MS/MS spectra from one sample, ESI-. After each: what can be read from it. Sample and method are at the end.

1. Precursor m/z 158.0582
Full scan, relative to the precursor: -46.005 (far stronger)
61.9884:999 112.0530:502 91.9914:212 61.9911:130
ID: Best ion formula, uncertain: C3H13NO4P-. Elutes at 1124 s. Collision energy 53.

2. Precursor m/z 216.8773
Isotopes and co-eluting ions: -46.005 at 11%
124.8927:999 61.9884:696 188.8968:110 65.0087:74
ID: Reads as inorganic or metal-containing ion. Estimated probability 0.80. Elutes at 1127 s. Collision energy 53.

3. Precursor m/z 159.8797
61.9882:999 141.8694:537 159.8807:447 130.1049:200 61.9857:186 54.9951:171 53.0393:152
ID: Neutral losses: H2O to 141.8694. Elutes at 1127 s. Collision energy 53.

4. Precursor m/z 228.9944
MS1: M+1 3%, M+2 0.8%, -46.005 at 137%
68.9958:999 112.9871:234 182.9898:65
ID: Best ion formula, uncertain: C4H3F6O4-. Estimated probability 0.84. Elutes at 1130 s. Collision energy 53.
Peak formulas, by exact mass: 68.9958: CF3-; 182.9898: C3HF6O2- (CH2O2 lost)

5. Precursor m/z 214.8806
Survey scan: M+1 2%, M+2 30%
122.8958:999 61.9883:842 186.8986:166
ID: Reads as inorganic or metal-containing ion. Estimated probability 0.80. Elutes at 1130 s. Collision energy 53.

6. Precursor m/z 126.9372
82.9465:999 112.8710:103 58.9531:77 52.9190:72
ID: Reads as inorganic or metal-containing ion. Estimated probability 0.65. Elutes at 1130 s. Collision energy 53.

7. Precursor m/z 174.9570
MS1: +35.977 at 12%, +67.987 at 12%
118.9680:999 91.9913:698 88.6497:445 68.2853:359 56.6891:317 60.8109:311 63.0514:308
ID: Best ion formula, uncertain: C2H5ClO5P-. This scan alone may not settle the call. Some main peaks are unassigned, so the spectrum may be mixed. Elutes at 1134 s. Collision energy 53.

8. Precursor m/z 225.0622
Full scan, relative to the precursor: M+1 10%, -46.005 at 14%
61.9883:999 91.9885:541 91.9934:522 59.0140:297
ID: Best ion formula, uncertain: C7H13O8-. Another ion of the same compound would help confirm this. Some main peaks are unassigned, so the spectrum may be mixed. Elutes at 1136 s. Collision energy 53.

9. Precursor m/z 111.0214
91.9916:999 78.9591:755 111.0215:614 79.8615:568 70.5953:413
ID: Reads as inorganic or metal-containing ion. This scan alone may not settle the call. Estimated probability 0.78. Elutes at 1136 s. Collision energy 53.

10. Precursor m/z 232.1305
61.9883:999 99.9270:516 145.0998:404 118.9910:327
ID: Best ion formula, uncertain: C9H18N3O4-. This scan alone may not settle the call. Some main peaks are unassigned, so the spectrum may be mixed. The spectrum may be mixed. Elutes at 1136 s. Collision energy 53.

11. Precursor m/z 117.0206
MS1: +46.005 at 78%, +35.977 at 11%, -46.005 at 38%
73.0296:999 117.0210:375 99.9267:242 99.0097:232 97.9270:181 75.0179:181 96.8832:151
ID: Neutral losses: H2O to 99.0097. Low-mass fragments fit 73.0296 C3H5O2-. Elutes at 1139 s. Collision energy 53.

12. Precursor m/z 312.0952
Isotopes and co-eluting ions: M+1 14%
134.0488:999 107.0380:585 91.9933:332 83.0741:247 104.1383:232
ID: Best ion formula, uncertain: C11H14N5O6-. Estimated probability 0.52. Elutes at 1140 s. Collision energy 53.
Peak formulas, by exact mass: 107.0380: C6H5NO-•; 134.0488: C7H6N2O-•
Candidates for C10H13N5O4 [M+HCOO]-, with the chance of each: Adenosine, Nc1ncnc2c1ncn2C1OC(CO)C(O)C1O 0.30; none of these 0.70

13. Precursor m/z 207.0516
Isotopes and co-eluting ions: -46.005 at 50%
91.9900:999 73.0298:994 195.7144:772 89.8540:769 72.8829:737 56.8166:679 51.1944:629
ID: Best ion formula, uncertain: C7H11O7-. This scan alone may not settle the call. Some main peaks are unassigned, so the spectrum may be mixed. Elutes at 1140 s. Collision energy 53.

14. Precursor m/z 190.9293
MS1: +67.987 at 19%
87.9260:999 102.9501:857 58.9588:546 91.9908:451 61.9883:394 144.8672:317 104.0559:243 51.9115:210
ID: Reads as inorganic or metal-containing ion. Estimated probability 0.80. Elutes at 1143 s. Collision energy 53.

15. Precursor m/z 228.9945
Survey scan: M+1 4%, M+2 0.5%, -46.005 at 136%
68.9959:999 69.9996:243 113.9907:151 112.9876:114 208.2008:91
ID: Best ion formula, uncertain: C4H3F6O4-. This scan alone may not settle the call. Estimated probability 0.82. Elutes at 1143 s. Collision energy 53.
Peak formulas, by exact mass: 68.9959: CF3-

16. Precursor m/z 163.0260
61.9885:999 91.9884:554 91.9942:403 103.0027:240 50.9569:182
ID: Best ion formula, uncertain: C6H3N4O2-. The spectrum may be mixed. Elutes at 1143 s. Collision energy 53.

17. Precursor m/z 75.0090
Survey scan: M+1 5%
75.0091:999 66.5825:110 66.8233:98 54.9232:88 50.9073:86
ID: Ion formula C2H3O3-; adduct and structure open. This scan alone may not settle the call. Elutes at 1146 s. Collision energy 53.

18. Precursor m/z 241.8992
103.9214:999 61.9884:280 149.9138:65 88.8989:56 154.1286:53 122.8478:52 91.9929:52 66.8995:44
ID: Reads as inorganic or metal-containing ion. This scan alone may not settle the call. Estimated probability 0.78. Elutes at 1146 s. Collision energy 53.

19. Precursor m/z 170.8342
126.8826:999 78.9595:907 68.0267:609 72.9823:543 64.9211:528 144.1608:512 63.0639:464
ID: Reads as inorganic or metal-containing ion. Estimated probability 0.65. Elutes at 1146 s. Collision energy 53.

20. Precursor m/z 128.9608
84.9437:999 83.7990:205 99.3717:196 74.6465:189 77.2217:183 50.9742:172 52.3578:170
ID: Reads as inorganic or metal-containing ion. This scan alone may not settle the call. Estimated probability 0.78. The spectrum may be mixed. Elutes at 1146 s. Collision energy 53.

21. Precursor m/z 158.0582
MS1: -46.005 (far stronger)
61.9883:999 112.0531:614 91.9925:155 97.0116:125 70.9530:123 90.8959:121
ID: Best ion formula, uncertain: C3H13NO4P-. Elutes at 1149 s. Collision energy 53.

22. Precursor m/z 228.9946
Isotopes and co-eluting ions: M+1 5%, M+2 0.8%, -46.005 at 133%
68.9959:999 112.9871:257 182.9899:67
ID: Best ion formula, uncertain: C4H3F6O4-. Estimated probability 0.84. Elutes at 1152 s. Collision energy 53.
Peak formulas, by exact mass: 68.9959: CF3-

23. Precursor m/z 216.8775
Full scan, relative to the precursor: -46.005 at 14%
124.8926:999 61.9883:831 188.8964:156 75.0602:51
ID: Reads as inorganic or metal-containing ion. Estimated probability 0.80. Elutes at 1152 s. Collision energy 53.

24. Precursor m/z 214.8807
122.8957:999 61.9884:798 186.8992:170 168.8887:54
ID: Reads as inorganic or metal-containing ion. Estimated probability 0.80. Elutes at 1155 s. Collision energy 53.

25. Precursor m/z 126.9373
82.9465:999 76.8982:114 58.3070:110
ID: Reads as inorganic or metal-containing ion. This scan alone may not settle the call. Estimated probability 0.75. Elutes at 1156 s. Collision energy 53.

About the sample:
Organism: Mus musculus
Mass spectrometer: Thermo Q Exactive Orbitrap
Preparation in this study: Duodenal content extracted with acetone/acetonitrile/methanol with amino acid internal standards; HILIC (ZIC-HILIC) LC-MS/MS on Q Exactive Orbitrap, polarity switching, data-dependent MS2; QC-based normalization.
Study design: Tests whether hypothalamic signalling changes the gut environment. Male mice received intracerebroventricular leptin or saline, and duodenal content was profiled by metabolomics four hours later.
Treatment: vehicle (saline)
Material: duodenum intestinal content
Time: 4 h after injection
Sample: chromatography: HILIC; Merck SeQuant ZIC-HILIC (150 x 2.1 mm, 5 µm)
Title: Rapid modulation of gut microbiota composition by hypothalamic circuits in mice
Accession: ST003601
